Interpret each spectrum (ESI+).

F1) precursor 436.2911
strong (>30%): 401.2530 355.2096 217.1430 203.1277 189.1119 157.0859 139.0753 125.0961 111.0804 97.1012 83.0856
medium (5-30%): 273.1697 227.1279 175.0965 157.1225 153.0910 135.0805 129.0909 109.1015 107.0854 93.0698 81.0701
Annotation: Tentative composition C21H42NO8+. It comes off at 5.1 min.
Annotated peaks: 81.0701: C6H9+; 83.0856: C6H11+; 93.0698: C7H9+; 97.1012: C7H13+; 107.0854: C8H11+; 109.1015: C8H13+; 111.0804: C7H11O+; 129.0909: C7H13O2+; 139.0753: C8H11O2+; 153.0910: C9H13O2+; 157.0859: C8H13O3+; 157.1225: C9H17O2+; 175.0965: C8H15O4+; 189.1119: C9H17O4+; 203.1277: C10H19O4+; 217.1430: C11H21O4+; 227.1279: C12H19O4+; 273.1697: C14H25O5+; 355.2096: C19H31O6+; 401.2530: C21H37O7+

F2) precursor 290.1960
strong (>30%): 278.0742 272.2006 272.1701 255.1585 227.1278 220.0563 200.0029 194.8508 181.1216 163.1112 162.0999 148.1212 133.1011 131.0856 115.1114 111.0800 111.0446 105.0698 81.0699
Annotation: Tentative composition C14H28NO5+. This scan alone may not settle the call. (p = 0.69). It comes off at 4.5 min.
Annotated peaks: 81.0699: C6H9+; 105.0698: C8H9+; 111.0446: C6H7O2+; 111.0800: C7H11O+; 115.1114: C7H15O+; 131.0856: C10H11+; 133.1011: C10H13+; 163.1112: C11H15O+; 181.1216: C11H17O2+; 227.1278: C12H19O4+; 255.1585: C14H23O4+

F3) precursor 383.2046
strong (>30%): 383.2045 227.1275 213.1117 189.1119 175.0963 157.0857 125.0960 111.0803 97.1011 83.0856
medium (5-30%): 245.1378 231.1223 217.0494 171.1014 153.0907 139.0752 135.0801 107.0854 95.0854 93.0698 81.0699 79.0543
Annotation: Tentative composition C18H32NaO7+. This spectrum alone may not be enough to confirm it. (p = 0.53). It comes off at 4.1 min.
Annotated peaks: 79.0543: C6H7+; 81.0699: C6H9+; 83.0856: C6H11+; 93.0698: C7H9+; 95.0854: C7H11+; 97.1011: C7H13+; 107.0854: C8H11+; 111.0803: C7H11O+; 139.0752: C8H11O2+; 153.0907: C9H13O2+; 157.0857: C8H13O3+; 171.1014: C9H15O3+; 175.0963: C8H15O4+; 189.1119: C9H17O4+; 213.1117: C11H17O4+; 227.1275: C12H19O4+; 231.1223: C11H19O5+; 245.1378: C12H21O5+; 383.2045: precursor
Chance of each structure for C18H32O7 [M+Na]+: Tributyl citrate, CCCCOC(=O)CC(O)(CC(=O)OCCCC)C(=O)OCCCC, p=26%; tris(2-methylpropyl) 2-hydroxypropane-1,2,3-tricarboxylate, CC(C)COC(=O)CC(O)(CC(=O)OCC(C)C)C(=O)OCC(C)C, p=4%; dibutyl 2-(1-butylperoxyethenyl)-2-hydroxybutanedioate, C=C(OOCCCC)C(O)(CC(=O)OCCCC)C(=O)OCCCC, p=4%; other, p=66%

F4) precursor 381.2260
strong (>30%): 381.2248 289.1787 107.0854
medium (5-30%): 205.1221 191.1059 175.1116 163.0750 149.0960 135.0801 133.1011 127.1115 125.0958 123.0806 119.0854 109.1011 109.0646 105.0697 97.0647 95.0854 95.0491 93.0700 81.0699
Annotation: Tentative composition C21H33O6+. This scan alone may not settle the call. (p = 0.83). It comes off at 4.5 min.
Annotated peaks: 81.0699: C6H9+; 93.0700: C7H9+; 95.0491: C6H7O+; 95.0854: C7H11+; 97.0647: C6H9O+; 105.0697: C8H9+; 107.0854: C8H11+; 109.0646: C7H9O+; 109.1011: C8H13+; 119.0854: C9H11+; 127.1115: C8H15O+; 133.1011: C10H13+; 149.0960: C10H13O+; 163.0750: C10H11O2+; 175.1116: C12H15O+; 191.1059: C12H15O2+; 205.1221: C13H17O2+; 289.1787: C18H25O3+; 381.2248: precursor

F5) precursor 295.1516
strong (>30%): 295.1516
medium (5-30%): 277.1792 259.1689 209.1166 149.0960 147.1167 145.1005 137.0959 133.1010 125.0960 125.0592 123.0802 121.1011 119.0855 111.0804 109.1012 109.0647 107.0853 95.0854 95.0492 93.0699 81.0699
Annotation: Tentative composition C14H24NaO5+. This scan alone may not settle the call. (p = 0.70). It comes off at 4.3 min.
Annotated peaks: 81.0699: C6H9+; 93.0699: C7H9+; 95.0492: C6H7O+; 95.0854: C7H11+; 107.0853: C8H11+; 109.0647: C7H9O+; 109.1012: C8H13+; 111.0804: C7H11O+; 119.0855: C9H11+; 125.0592: C7H9O2+; 133.1010: C10H13+; 137.0959: C9H13O+; 145.1005: C11H13+; 147.1167: C11H15+; 149.0960: C10H13O+; 209.1166: C12H17O3+; 295.1516: precursor

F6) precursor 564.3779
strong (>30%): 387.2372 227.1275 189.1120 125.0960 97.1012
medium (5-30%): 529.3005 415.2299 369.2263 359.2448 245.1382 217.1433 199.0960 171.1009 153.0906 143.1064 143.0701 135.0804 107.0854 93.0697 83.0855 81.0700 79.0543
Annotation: Low-mass fragments fit 143.0701 C7H11O3+, 107.0854 C8H11+, 97.1012 C7H13+, 93.0697 C7H9+, 83.0855 C6H11+, 81.0700 C6H9+, 79.0543 C6H7+. It comes off at 5.0 min.

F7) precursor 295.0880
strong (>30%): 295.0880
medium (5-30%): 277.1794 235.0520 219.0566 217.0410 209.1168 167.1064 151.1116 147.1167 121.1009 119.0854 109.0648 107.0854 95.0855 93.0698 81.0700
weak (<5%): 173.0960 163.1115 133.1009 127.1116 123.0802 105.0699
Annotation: Mass differences fit C6H6 to 217.0410. Low-mass fragments fit 109.0648 C7H9O+, 105.0699 C8H9+, 95.0855 C7H11+, 93.0698 C7H9+, 81.0700 C6H9+. It comes off at 4.0 min.

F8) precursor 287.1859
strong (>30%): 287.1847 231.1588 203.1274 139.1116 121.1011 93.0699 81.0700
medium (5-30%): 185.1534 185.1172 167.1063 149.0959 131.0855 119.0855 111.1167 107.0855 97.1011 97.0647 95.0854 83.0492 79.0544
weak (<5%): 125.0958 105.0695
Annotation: C15H27O5+; most likely C15H26O5 as [M+H]+. No structure assigned. (p = 0.85). It comes off at 4.4 min.
Annotated peaks: 79.0544: C6H7+; 81.0700: C6H9+; 83.0492: C5H7O+; 93.0699: C7H9+; 95.0854: C7H11+; 97.0647: C6H9O+; 97.1011: C7H13+; 107.0855: C8H11+; 111.1167: C8H15+; 119.0855: C9H11+; 131.0855: C10H11+; 139.1116: C9H15O+; 149.0959: C10H13O+; 167.1063: C10H15O2+; 185.1172: C10H17O3+; 185.1534: C11H21O2+; 203.1274: C10H19O4+; 231.1588: C12H23O4+; 287.1847: precursor

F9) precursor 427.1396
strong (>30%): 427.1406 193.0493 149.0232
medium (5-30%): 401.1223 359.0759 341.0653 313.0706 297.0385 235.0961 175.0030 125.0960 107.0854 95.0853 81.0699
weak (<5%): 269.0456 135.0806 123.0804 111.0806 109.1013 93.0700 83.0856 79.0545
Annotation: Mass differences fit C5H8 to 359.0759. Low-mass fragments fit 107.0854 C8H11+, 95.0853 C7H11+, 81.0699 C6H9+. Formula candidates: C23H23O8+ (score 0.40, explains 97%). It comes off at 4.8 min.

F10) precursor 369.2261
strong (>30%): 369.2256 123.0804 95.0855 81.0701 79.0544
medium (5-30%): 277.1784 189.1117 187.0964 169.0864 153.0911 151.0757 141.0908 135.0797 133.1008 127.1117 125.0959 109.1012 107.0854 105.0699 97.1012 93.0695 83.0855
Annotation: Tentative composition C20H33O6+. This ion alone may not settle the call. (p = 0.88). It comes off at 5.4 min.
Annotated peaks: 79.0544: C6H7+; 81.0701: C6H9+; 83.0855: C6H11+; 93.0695: C7H9+; 95.0855: C7H11+; 97.1012: C7H13+; 105.0699: C8H9+; 107.0854: C8H11+; 109.1012: C8H13+; 127.1117: C8H15O+; 133.1008: C10H13+; 141.0908: C8H13O2+; 151.0757: C9H11O2+; 153.0911: C9H13O2+; 169.0864: C9H13O3+; 187.0964: C9H15O4+; 189.1117: C9H17O4+; 277.1784: C17H25O3+; 369.2256: precursor

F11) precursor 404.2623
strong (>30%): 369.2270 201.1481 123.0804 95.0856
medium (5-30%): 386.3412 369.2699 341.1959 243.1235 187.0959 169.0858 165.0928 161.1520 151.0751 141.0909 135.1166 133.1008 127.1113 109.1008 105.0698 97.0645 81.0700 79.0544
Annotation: C20H38NO7+; most likely C20H34O7 as [M+NH4]+. No structure assigned. (p = 0.80). It comes off at 5.4 min.
Annotated peaks: 79.0544: C6H7+; 81.0700: C6H9+; 95.0856: C7H11+; 97.0645: C6H9O+; 105.0698: C8H9+; 109.1008: C8H13+; 127.1113: C8H15O+; 133.1008: C10H13+; 135.1166: C10H15+; 141.0909: C8H13O2+; 151.0751: C9H11O2+; 169.0858: C9H13O3+; 187.0959: C9H15O4+; 201.1481: C11H21O3+; 243.1235: C12H19O5+; 341.1959: C18H29O6+; 369.2270: C20H33O6+

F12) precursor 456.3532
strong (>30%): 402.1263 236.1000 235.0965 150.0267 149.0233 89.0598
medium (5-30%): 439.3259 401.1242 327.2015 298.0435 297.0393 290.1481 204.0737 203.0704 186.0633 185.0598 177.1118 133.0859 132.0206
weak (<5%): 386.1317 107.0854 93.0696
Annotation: The ion is C22H50NO8+. This scan alone may not settle the call. Much of the strong signal is not assigned to this ion. It comes off at 5.2 min.

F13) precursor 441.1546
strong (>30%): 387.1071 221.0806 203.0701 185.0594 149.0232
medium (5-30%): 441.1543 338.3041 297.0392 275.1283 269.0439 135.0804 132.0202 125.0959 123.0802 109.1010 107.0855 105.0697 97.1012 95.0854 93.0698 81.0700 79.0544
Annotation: Tentative composition C24H25O8+. (p = 0.88). It comes off at 5.0 min.
Annotated peaks: 79.0544: C6H7+; 81.0700: C6H9+; 93.0698: C7H9+; 95.0854: C7H11+; 97.1012: C7H13+; 105.0697: C8H9+; 107.0855: C8H11+; 109.1010: C8H13+; 149.0232: C8H5O3+; 185.0594: C12H9O2+; 203.0701: C12H11O3+; 221.0806: C12H13O4+; 269.0439: C15H9O5+; 275.1283: C16H19O4+; 297.0392: C16H9O6+; 387.1071: C20H19O8+; 441.1543: precursor

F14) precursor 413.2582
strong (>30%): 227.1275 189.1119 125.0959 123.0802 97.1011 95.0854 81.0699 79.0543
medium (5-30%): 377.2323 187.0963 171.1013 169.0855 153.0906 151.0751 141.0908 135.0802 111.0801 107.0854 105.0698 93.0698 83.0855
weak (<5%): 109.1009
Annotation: Low-mass fragments fit 141.0908 C8H13O2+, 107.0854 C8H11+, 105.0698 C8H9+, 97.1011 C7H13+, 95.0854 C7H11+, 93.0698 C7H9+, 83.0855 C6H11+, 81.0699 C6H9+, 79.0543 C6H7+. It comes off at 4.1 min.

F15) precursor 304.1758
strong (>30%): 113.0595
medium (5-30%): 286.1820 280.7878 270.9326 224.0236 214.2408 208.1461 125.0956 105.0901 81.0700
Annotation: [M+NH4]+ of C14H22O6; best candidate, uncertain: C=C(C)C(=O)OCCOCCOCCOC(=O)C(=C)C. This scan alone may not settle the call. (p = 0.55). It comes off at 4.6 min.
Annotated peaks: 81.0700: C6H9+; 105.0901: C5H13O2+; 113.0595: C6H9O2+
Chance of each structure for C14H22O6 [M+NH4]+: C=C(C)C(=O)OCCOCCOCCOC(=O)C(=C)C, p=55%; C=C(C)C(=O)OC(C)OC(C)OC(C)OC(=O)C(=C)C, p=3%; other, p=42%

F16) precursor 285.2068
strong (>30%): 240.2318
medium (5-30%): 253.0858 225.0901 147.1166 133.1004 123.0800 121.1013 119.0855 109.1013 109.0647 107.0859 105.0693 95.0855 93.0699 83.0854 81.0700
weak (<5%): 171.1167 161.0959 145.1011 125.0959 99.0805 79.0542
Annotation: Tentative composition C16H29O4+. This ion alone may not settle the call. Much of the strong signal is not assigned to this ion. It comes off at 4.9 min.

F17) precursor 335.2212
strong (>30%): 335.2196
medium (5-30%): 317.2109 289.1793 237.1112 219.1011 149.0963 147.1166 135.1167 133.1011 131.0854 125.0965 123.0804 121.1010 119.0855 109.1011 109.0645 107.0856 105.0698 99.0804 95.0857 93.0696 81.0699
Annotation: The ion is C20H31O4+. This scan alone may not settle the call. (p = 0.98). It comes off at 5.2 min.
Annotated peaks: 81.0699: C6H9+; 93.0696: C7H9+; 95.0857: C7H11+; 99.0804: C6H11O+; 105.0698: C8H9+; 107.0856: C8H11+; 109.0645: C7H9O+; 109.1011: C8H13+; 119.0855: C9H11+; 131.0854: C10H11+; 133.1011: C10H13+; 135.1167: C10H15+; 147.1166: C11H15+; 149.0963: C10H13O+; 219.1011: C13H15O3+; 237.1112: C13H17O4+; 289.1793: C18H25O3+; 317.2109: C20H29O3+; 335.2196: precursor

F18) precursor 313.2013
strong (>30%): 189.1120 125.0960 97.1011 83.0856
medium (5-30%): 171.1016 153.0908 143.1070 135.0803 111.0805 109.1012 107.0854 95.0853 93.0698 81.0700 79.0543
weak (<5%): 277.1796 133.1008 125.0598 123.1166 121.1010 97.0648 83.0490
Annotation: Tentative composition C17H29O5+. (p = 0.88). It comes off at 4.7 min.
Annotated peaks: 79.0543: C6H7+; 81.0700: C6H9+; 83.0856: C6H11+; 93.0698: C7H9+; 95.0853: C7H11+; 97.1011: C7H13+; 107.0854: C8H11+; 109.1012: C8H13+; 111.0805: C7H11O+; 133.1008: C10H13+; 143.1070: C8H15O2+; 153.0908: C9H13O2+; 171.1016: C9H15O3+; 189.1120: C9H17O4+

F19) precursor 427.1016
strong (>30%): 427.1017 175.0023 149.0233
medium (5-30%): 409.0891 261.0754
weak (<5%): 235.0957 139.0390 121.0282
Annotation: [M+H]+ of C22H18O9; a weak lead is CC(C)(COC(=O)c1ccc(C(=O)O)cc1)COC(=O)c1ccc2c(c1)C(=O)OC2=O or something close to it. (p = 0.51). It comes off at 4.2 min.
Annotated peaks: 139.0390: C7H7O3+; 149.0233: C8H5O3+; 261.0754: C14H13O5+; 427.1017: precursor
Chance of each structure for C22H18O9 [M+H]+: CC(C)(COC(=O)c1ccc(C(=O)O)cc1)COC(=O)c1ccc2c(c1)C(=O)OC2=O, p=26%; other, p=74%

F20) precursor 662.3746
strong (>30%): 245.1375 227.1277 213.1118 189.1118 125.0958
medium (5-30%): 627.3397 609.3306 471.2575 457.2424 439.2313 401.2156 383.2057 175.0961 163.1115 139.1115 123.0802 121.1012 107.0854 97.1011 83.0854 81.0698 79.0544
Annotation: Tentative composition C32H56NO13+. (p = 0.78). It comes off at 5.0 min.
Annotated peaks: 79.0544: C6H7+; 81.0698: C6H9+; 83.0854: C6H11+; 97.1011: C7H13+; 107.0854: C8H11+; 139.1115: C9H15O+; 163.1115: C11H15O+; 175.0961: C8H15O4+; 189.1118: C9H17O4+; 213.1118: C11H17O4+; 227.1277: C12H19O4+; 245.1375: C12H21O5+; 383.2057: C20H31O7+; 401.2156: C20H33O8+; 439.2313: C23H35O8+; 457.2424: C23H37O9+; 471.2575: C24H39O9+; 627.3397: C32H51O12+

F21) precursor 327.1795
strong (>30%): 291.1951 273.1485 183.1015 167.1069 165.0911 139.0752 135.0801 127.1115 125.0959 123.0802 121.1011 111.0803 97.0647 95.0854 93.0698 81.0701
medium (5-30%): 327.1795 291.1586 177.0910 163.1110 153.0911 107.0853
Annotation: C17H27O6+; most likely C17H26O6 as [M+H]+. No structure assigned. (p = 0.75). It comes off at 3.8 min.
Annotated peaks: 81.0701: C6H9+; 93.0698: C7H9+; 95.0854: C7H11+; 97.0647: C6H9O+; 107.0853: C8H11+; 111.0803: C7H11O+; 127.1115: C8H15O+; 139.0752: C8H11O2+; 153.0911: C9H13O2+; 163.1110: C11H15O+; 165.0911: C10H13O2+; 167.1069: C10H15O2+; 177.0910: C11H13O2+; 183.1015: C10H15O3+; 273.1485: C17H21O3+; 291.1586: C17H23O4+; 327.1795: precursor

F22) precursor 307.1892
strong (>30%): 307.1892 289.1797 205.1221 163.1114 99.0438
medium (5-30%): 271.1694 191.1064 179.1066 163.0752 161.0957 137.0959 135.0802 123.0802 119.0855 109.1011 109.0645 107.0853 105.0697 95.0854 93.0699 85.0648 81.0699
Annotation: Tentatively the lipid FA 18:5;O2 (C18H26O4, [M+H]+). (p = 0.64). It comes off at 4.7 min.
Annotated peaks: 81.0699: C6H9+; 85.0648: C5H9O+; 93.0699: C7H9+; 95.0854: C7H11+; 99.0438: C5H7O2+; 105.0697: C8H9+; 107.0853: C8H11+; 109.0645: C7H9O+; 109.1011: C8H13+; 119.0855: C9H11+; 137.0959: C9H13O+; 161.0957: C11H13O+; 163.0752: C10H11O2+; 163.1114: C11H15O+; 179.1066: C11H15O2+; 191.1064: C12H15O2+; 205.1221: C13H17O2+; 271.1694: C18H23O2+; 289.1797: C18H25O3+; 307.1892: precursor

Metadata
Species named by the depositors: Homo sapiens
Instrument: Q Exactive
Preparation in this study: Surfaces swabbed about 1 min with ethanol-moistened swabs; metabolites extracted with ethanol; analysed by LC-MS on a Q Exactive.
Setting: house
Material: surface swab
Extract: ethanol
Data set: Homechem LCMS data
